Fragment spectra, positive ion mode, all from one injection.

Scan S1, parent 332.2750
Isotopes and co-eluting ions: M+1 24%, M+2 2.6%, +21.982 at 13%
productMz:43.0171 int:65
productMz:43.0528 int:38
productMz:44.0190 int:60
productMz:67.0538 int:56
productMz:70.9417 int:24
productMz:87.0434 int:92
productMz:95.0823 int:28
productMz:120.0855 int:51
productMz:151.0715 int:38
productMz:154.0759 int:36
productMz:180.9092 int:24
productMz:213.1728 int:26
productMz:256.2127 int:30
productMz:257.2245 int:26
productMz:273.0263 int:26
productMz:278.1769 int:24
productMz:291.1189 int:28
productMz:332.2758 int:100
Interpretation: Tentative composition C18H38NO4+. A better scan would help confirm this. Much of the strong signal is not assigned to this ion. tR 10.8 min. CE 20.

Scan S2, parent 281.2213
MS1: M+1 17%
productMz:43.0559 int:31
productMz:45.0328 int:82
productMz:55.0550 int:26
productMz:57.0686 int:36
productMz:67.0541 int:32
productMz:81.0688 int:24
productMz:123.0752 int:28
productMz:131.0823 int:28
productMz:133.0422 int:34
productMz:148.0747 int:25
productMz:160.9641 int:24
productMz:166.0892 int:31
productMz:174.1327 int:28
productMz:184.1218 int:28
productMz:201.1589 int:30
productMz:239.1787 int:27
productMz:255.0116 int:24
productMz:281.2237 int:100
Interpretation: By mass alone: 57.0686 C4H9+, 55.0550 C4H7+, 45.0328 C2H5O+. No formula scored well. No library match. tR 11.1 min. CE 20.

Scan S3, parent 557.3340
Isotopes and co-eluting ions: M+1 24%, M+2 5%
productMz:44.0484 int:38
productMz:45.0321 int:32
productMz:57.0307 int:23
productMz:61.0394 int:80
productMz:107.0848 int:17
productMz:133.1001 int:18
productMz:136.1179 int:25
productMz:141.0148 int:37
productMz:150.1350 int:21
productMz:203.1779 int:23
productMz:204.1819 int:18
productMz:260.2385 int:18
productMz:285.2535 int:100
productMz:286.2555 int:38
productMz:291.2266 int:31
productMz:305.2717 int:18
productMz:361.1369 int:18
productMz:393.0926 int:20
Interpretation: By mass alone: 45.0321 C2H5O+, 44.0484 C2H6N+. No formula scored well. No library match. tR 11.2 min. CE 20.

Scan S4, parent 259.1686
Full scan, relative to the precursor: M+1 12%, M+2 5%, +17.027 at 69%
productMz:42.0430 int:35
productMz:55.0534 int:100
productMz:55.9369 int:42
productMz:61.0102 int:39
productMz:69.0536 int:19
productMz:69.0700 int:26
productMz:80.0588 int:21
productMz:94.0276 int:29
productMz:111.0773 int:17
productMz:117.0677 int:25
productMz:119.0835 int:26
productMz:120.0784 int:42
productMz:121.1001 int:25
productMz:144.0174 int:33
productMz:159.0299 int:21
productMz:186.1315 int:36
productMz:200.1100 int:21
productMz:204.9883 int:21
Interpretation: By mass alone: 69.0700 C5H9+, 55.0534 C4H7+. No formula scored well. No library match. tR 9.9 min. CE 20.

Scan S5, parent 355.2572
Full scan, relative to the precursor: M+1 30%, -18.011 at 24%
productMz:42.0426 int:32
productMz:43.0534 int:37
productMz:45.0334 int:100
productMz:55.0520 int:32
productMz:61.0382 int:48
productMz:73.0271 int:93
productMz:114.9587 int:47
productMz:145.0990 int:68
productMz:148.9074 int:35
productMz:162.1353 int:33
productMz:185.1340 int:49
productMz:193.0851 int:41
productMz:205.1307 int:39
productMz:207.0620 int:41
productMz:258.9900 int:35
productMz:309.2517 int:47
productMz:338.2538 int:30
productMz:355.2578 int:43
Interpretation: Tentative composition C24H35O2+. A better scan would help confirm this. Much of the strong signal is not assigned to this ion. tR 11.4 min. CE 20.

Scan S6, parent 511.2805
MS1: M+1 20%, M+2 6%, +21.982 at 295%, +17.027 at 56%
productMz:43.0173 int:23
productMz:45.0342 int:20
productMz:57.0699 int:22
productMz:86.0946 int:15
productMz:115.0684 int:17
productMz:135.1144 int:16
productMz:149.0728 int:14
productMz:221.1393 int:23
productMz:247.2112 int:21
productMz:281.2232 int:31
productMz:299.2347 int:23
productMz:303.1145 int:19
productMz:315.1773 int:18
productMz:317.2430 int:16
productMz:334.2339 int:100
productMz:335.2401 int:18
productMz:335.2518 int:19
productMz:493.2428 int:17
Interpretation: Losses from the precursor: C6H8O6 to 335.2518. By mass alone: 86.0946 C5H12N+, 57.0699 C4H9+, 45.0342 C2H5O+, 43.0173 C2H3O+. Often a marker: 86.0946 (leucine or isoleucine immonium); isomers are possible. Ranked ion formulas (unconfirmed): C26H43N2O6S+ (96% of fragment height). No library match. tR 11.1 min. CE 20.

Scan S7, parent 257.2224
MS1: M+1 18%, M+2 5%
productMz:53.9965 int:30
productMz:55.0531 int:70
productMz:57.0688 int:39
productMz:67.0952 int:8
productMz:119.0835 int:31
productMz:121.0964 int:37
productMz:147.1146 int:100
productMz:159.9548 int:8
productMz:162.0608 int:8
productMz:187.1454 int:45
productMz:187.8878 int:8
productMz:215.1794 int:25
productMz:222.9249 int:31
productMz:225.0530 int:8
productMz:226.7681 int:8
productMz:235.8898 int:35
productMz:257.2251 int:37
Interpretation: By mass alone: 57.0688 C4H9+, 55.0531 C4H7+. Ranked ion formulas (unconfirmed): C19H29+ (51% of fragment height); C14H29N2O2+ (51% of fragment height). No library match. tR 11.2 min. CE 20.

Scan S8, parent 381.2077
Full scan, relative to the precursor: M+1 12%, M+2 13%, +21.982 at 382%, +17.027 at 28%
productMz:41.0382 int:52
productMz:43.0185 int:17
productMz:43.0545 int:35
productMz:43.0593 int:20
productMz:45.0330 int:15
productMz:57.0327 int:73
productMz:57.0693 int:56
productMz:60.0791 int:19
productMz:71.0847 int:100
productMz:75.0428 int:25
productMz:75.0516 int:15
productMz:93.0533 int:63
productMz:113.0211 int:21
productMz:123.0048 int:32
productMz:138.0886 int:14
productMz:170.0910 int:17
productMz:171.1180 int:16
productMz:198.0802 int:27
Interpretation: Tentatively CCCCCCCCCC(=CC1=C(C)C(=O)C(OC)=C(OC)C1=O)C(=O)O (C21H30O6, [M+H]+). What was isolated is the M+2 isotope of that ion. (p = 0.52). tR 10.1 min. CE 20.

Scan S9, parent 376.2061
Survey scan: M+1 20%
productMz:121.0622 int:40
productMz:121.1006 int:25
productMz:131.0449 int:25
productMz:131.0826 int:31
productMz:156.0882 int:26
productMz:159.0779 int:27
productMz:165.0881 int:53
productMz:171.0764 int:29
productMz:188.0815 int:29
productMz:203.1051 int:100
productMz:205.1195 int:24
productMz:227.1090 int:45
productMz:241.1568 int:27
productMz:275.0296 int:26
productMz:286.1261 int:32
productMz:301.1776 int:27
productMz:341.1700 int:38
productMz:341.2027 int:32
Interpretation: Tentative composition C21H30NO5+. A better scan would help confirm this. tR 10.5 min. CE 20.

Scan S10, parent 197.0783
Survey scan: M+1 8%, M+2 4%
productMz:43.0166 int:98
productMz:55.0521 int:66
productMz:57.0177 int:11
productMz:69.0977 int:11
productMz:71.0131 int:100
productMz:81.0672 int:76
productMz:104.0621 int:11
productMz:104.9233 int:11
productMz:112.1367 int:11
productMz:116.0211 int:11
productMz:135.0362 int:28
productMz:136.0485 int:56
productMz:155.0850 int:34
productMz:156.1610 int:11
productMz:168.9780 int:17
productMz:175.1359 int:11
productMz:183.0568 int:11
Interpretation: Tentative composition C10H13O4+. A better scan would help confirm this. Much of the strong signal is not assigned to this ion. tR 9.6 min. CE 20.

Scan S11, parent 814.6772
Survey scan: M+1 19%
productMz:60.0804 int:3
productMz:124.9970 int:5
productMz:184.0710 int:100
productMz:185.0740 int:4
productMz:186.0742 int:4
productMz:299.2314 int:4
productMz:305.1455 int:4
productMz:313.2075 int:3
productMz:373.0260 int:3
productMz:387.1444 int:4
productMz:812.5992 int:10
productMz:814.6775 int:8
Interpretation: Likely the lipid SM 42:2;O2 (C47H93N2O6P, [M+H]+). What was isolated is the M+1 isotope of that ion. (p = 0.84). tR 11.0 min. CE 20.

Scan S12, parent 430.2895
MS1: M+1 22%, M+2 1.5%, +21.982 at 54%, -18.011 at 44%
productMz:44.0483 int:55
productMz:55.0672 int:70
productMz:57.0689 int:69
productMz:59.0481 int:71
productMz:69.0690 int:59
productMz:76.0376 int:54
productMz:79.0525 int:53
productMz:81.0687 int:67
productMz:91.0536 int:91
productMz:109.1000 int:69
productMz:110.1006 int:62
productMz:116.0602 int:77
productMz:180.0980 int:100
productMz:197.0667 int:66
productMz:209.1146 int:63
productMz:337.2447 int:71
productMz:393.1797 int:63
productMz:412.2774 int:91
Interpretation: Losses from the precursor: H2O to 412.2774. Ranked ion formulas (unconfirmed): C21H40N3O6+ (85% of fragment height). If right, neutral C21H39N3O6, [M+H]+. If C21H40N3O6+: peaks explained: 412.2774 C21H38N3O5+, 337.2447 C19H33N2O3+, 180.0980 C5H14N3O4+, 109.1000 C8H13+, 91.0536 C7H7+, 81.0687 C6H9+, 79.0525 C6H7+, 76.0376 C2H6NO2+, 69.0690 C5H9+, 59.0481 C3H7O+, 57.0689 C4H9+, 44.0483 C2H6N+. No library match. tR 10.6 min. CE 20.

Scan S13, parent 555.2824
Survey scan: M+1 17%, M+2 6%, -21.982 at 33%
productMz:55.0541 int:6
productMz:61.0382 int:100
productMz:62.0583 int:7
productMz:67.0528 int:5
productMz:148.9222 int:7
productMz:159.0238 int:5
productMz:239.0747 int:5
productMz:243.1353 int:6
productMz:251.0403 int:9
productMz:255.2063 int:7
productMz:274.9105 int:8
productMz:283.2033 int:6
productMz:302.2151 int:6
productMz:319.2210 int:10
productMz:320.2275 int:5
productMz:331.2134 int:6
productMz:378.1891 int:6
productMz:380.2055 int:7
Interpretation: By mass alone: 62.0583 C2H8NO+, 55.0541 C4H7+. No formula scored well. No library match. tR 11.5 min. CE 20.

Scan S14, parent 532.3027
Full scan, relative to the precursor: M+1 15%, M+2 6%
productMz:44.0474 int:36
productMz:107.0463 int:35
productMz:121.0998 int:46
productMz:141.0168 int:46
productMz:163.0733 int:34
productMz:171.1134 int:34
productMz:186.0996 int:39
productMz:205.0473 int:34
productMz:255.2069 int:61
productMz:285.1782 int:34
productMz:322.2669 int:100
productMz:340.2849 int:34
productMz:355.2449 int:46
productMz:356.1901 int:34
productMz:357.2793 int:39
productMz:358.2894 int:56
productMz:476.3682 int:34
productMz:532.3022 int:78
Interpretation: By mass alone: 44.0474 C2H6N+. No formula scored well. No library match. tR 10.1 min. CE 20.

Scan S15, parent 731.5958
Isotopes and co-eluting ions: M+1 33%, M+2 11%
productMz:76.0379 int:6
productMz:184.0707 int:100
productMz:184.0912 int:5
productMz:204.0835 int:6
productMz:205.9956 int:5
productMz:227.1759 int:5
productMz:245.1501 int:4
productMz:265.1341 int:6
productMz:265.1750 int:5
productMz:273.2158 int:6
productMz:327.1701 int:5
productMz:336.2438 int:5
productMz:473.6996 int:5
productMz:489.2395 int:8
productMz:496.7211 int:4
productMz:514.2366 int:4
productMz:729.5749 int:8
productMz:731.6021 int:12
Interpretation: Tentative composition C41H84N2O6P+. (p = 0.55). tR 11.0 min. CE 20.
Annotated peaks: 76.0379 = C2H6NO2+; 184.0707 = C5H15NO4P+; 273.2158 = C14H29N2O3+; 731.6021 = precursor

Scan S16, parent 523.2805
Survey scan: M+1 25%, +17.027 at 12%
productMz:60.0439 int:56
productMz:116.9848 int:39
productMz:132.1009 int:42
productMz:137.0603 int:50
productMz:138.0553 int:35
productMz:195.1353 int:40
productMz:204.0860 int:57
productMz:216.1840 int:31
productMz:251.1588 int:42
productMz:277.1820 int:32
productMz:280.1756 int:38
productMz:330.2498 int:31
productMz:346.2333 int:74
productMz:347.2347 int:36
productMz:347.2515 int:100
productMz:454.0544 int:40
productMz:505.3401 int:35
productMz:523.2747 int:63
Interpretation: Losses from the precursor: C6H8O6 to 347.2515. By mass alone: 60.0439 C2H6NO+. No formula scored well. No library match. tR 10.9 min. CE 20.

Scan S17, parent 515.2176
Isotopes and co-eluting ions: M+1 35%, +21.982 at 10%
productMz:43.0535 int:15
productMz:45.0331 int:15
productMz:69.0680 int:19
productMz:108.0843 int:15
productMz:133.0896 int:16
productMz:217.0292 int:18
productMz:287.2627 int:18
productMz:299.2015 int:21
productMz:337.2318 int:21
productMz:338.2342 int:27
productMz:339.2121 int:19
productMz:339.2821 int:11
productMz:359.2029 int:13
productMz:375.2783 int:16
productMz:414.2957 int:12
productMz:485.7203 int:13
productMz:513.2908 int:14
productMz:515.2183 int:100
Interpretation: Tentative composition C26H36NaO9+. Another ion of the same compound would help confirm this. tR 11.2 min. CE 20.

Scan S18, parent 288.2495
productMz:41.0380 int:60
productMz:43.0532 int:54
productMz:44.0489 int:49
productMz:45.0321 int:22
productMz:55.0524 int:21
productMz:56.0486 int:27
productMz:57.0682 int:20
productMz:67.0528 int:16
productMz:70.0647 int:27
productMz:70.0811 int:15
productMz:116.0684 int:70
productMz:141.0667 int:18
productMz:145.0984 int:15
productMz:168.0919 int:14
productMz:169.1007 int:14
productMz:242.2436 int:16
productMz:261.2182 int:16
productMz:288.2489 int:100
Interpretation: Tentative composition C16H34NO3+. A better scan would help confirm this. (p = 0.72) The spectrum may be mixed. tR 10.4 min. CE 20.
Annotated peaks: 41.0380 = C3H5+; 43.0532 = C3H7+; 44.0489 = C2H6N+; 45.0321 = C2H5O+; 55.0524 = C4H7+; 56.0486 = C3H6N+; 57.0682 = C4H9+; 67.0528 = C5H7+; 70.0647 = C4H8N+; 116.0684 = C5H10NO2+; 288.2489 = precursor

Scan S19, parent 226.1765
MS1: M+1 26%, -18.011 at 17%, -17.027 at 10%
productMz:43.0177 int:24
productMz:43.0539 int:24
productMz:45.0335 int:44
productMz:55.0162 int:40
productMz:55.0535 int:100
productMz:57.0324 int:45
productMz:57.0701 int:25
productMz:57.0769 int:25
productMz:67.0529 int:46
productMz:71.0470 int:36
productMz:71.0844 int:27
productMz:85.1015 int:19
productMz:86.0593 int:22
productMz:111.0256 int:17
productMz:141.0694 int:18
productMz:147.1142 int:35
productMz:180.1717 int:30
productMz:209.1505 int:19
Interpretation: Tentative composition C13H24NO2+. This spectrum alone may not be enough to confirm it. (p = 0.53). tR 10.4 min. CE 20.
Annotated peaks: 43.0177 = C2H3O+; 43.0539 = C3H7+; 45.0335 = C2H5O+; 55.0162 = C3H3O+; 55.0535 = C4H7+; 57.0324 = C3H5O+; 57.0701 = C4H9+; 67.0529 = C5H7+; 71.0470 = C4H7O+; 71.0844 = C5H11+; 85.1015 = C6H13+; 86.0593 = C4H8NO+; 180.1717 = C12H22N+ (CH2O2 lost); 209.1505 = C13H21O2+ (NH3 lost)

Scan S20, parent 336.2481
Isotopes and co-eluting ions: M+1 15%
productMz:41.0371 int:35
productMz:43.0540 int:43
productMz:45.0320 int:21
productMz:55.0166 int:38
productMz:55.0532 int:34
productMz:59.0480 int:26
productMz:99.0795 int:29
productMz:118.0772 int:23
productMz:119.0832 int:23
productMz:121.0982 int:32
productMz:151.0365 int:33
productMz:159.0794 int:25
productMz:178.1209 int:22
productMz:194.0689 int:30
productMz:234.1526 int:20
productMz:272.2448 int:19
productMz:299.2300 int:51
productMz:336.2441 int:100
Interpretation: By mass alone: 59.0480 C3H7O+, 55.0532 C4H7+, 55.0166 C3H3O+, 45.0320 C2H5O+, 43.0540 C3H7+, 41.0371 C3H5+. No formula scored well. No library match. tR 11.1 min. CE 20.

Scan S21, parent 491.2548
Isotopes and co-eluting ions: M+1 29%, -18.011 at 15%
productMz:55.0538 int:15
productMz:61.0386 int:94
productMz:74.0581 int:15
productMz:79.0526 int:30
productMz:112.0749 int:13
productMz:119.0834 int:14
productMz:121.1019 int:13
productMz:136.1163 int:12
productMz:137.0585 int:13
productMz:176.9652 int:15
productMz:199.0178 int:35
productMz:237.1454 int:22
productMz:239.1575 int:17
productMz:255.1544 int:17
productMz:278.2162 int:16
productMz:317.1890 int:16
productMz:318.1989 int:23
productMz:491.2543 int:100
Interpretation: By mass alone: 121.1019 C9H13+, 74.0581 C3H8NO+, 55.0538 C4H7+. No formula scored well. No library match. tR 10.4 min. CE 20.

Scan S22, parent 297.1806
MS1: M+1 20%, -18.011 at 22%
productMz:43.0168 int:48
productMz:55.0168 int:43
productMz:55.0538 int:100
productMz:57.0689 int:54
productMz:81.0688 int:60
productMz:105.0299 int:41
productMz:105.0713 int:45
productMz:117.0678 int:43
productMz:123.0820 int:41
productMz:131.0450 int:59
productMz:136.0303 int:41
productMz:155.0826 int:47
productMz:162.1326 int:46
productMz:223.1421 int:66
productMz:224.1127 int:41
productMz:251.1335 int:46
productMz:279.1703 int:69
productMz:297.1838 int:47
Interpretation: Tentative composition C20H25O2+. A better scan would help confirm this. tR 11.3 min. CE 20.

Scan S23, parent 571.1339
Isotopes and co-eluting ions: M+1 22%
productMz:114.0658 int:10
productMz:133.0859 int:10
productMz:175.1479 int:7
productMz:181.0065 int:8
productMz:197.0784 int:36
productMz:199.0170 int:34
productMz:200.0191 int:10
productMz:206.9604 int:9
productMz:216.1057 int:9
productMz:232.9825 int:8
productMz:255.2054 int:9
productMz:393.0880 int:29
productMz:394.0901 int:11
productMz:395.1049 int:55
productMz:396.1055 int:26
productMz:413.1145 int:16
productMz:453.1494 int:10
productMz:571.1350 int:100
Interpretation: Tentative composition C26H28NaO13+. A better scan would help confirm this. (p = 0.80). tR 10.0 min. CE 20.
Annotated peaks: 133.0859 = C6H13O3+; 175.1479 = C13H19+; 206.9604 = CH3O12+; 393.0880 = C20H18NaO7+; 395.1049 = C20H20NaO7+; 413.1145 = C20H22NaO8+; 571.1350 = precursor

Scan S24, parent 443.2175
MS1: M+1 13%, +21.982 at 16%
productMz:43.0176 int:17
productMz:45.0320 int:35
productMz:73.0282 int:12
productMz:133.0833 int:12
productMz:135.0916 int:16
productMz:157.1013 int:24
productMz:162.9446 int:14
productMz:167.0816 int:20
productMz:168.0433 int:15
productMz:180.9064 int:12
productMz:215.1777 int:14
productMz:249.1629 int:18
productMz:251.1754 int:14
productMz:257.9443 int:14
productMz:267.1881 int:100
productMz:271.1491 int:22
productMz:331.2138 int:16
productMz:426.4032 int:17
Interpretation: Losses from the precursor: C6H8O6 to 267.1881. By mass alone: 73.0282 C3H5O2+, 45.0320 C2H5O+, 43.0176 C2H3O+. No formula scored well. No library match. tR 11.3 min. CE 20.

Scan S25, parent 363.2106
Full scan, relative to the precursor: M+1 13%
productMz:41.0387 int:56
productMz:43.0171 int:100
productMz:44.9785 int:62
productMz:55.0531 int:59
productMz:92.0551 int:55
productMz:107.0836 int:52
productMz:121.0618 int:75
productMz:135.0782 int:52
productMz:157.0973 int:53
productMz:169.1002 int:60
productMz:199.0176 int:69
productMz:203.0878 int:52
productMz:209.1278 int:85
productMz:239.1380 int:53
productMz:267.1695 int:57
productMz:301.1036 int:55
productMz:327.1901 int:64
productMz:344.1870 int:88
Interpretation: Composition C21H31O5+; not identified further. A better scan would help confirm this. Much of the strong signal is not assigned to this ion. tR 9.6 min. CE 20.

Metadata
Sample origin: Homo sapiens
Acquired on: Bruker TIMS tof MS
Preparation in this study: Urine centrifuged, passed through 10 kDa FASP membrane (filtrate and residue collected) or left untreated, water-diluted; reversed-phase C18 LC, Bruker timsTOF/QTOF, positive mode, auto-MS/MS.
Material: urine
Extract: untreated raw urine
Sample metadata: sample source: Urine; factor: Metabolite peak Area; chromatography: Reversed phase; Bruker Intensity Solo 1.8 C18-2 (2.1 × 100 mm 1.8 μm 90 Å)
Title: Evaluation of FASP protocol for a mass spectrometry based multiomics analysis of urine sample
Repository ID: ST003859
